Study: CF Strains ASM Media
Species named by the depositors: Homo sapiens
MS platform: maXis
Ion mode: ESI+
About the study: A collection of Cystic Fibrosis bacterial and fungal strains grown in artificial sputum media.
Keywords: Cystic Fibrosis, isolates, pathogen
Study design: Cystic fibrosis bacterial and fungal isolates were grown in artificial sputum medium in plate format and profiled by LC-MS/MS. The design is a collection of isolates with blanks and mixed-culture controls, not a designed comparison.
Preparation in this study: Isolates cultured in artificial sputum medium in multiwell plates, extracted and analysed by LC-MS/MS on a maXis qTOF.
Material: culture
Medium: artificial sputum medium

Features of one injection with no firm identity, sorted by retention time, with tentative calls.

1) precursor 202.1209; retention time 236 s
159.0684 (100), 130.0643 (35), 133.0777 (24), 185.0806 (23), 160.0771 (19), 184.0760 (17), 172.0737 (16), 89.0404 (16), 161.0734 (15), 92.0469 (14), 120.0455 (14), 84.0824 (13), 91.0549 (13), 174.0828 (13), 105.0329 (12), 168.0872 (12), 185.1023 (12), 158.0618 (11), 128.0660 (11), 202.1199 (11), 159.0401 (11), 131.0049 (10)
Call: Best ion formula, uncertain: C13H16NO+. This scan alone may not settle the call. Much of the strong signal is not assigned to this ion.

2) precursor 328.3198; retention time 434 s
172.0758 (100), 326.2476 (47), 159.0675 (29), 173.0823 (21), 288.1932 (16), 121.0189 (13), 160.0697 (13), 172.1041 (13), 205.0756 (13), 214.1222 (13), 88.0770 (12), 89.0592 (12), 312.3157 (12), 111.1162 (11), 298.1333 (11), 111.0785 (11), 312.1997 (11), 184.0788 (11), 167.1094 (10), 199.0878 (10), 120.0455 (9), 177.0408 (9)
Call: Best ion formula, uncertain: C20H42NO2+. This scan alone may not settle the call.

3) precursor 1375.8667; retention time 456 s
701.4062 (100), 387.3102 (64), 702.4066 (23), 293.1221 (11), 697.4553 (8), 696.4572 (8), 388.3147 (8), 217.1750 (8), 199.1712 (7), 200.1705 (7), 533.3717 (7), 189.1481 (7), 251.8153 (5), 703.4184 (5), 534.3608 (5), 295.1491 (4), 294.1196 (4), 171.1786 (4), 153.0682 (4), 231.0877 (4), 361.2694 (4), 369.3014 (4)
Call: Best ion formula, uncertain: C68H127O27+. This ion alone may not settle the call. Much of the strong signal is not assigned to this ion.

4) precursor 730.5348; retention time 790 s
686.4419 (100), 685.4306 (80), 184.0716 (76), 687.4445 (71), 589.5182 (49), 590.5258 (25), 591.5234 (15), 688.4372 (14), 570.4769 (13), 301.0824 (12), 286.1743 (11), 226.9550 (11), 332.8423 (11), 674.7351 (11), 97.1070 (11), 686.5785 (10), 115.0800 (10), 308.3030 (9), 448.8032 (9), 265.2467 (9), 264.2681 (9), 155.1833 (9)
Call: Best ion formula, uncertain: C40H77NO8P+. Much of the strong signal is not assigned to this ion.

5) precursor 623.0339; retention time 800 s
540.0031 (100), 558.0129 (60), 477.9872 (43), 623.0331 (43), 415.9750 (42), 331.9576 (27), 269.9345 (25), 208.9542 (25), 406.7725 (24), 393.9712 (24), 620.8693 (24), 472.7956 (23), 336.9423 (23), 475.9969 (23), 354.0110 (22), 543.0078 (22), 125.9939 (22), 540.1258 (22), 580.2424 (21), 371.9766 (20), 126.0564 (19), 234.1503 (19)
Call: Fragments with one fitting formula: 126.0564 C6H8NO2+.

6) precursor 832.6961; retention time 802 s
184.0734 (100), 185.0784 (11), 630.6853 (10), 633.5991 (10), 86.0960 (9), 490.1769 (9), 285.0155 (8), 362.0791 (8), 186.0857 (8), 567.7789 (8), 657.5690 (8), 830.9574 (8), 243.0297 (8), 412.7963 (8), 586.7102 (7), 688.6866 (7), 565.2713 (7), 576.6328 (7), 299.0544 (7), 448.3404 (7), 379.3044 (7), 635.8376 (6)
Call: A weak lead: SM 42:1;O3, C47H95N2O7P, [M+H]+. The selected precursor is its M+1 isotope peak. Confidence 0.63.
